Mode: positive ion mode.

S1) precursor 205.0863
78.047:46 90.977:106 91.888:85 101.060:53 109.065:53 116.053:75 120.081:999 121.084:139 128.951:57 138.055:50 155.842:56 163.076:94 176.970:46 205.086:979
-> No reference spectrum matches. No formula scored well. Small ions: 138.055 C7H8NO2+, 109.065 C7H9O+. Eluted at 3.0 min.

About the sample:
Sample origin: Homo sapiens
Mass spectrometer: Q Exactive
Preparation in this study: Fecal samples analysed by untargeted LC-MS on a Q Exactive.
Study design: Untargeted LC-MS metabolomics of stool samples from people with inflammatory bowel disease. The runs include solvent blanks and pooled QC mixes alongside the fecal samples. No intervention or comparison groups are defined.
Clinical group: inflammatory bowel disease
Material: feces
Study: IBD Stool Samples Metabolomics
